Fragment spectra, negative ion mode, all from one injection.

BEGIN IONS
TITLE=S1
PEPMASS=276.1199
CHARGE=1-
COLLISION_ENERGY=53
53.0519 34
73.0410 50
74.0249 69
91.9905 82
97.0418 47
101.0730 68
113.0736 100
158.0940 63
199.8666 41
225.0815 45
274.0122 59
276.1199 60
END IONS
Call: Best ion formula, uncertain: C10H18N3O6-. This scan alone may not settle the call. Eluted at 13.1 min.
Peak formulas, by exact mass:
  73.0410: C2H5N2O-
  74.0249: C2H4NO2-
  97.0418: C4H5N2O-
  101.0730: C4H9N2O-
  158.0940: C6H12N3O2-
  276.1199: C10H18N3O6- (precursor)
Chance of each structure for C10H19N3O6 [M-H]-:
  Thr-Ala-Ser, CC(NC(=O)C(N)C(C)O)C(=O)NC(CO)C(=O)O (0.07)
  CCC(NC(=O)C(N)CO)C(=O)NC(CO)C(=O)O (in silico) (0.05)
  Gly-Thr-Thr, CC(O)C(NC(=O)C(NC(=O)CN)C(C)O)C(=O)O (0.03)
  none of these (0.85)

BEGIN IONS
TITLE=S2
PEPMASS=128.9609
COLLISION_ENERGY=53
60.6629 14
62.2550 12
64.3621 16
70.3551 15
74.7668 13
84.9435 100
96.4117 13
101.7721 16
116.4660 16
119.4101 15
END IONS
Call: Likely inorganic or metal-containing ion. This scan alone may not settle the call. The spectrum may be mixed. Eluted at 13.1 min.

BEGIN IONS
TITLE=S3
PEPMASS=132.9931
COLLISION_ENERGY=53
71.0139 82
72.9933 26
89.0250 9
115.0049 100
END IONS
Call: Low-mass fragments fit 71.0139 C3H3O2-. The spectrum may be mixed. Eluted at 13.1 min.

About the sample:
MS platform: Thermo Q Exactive Orbitrap
Run type: pooled QC
Sample: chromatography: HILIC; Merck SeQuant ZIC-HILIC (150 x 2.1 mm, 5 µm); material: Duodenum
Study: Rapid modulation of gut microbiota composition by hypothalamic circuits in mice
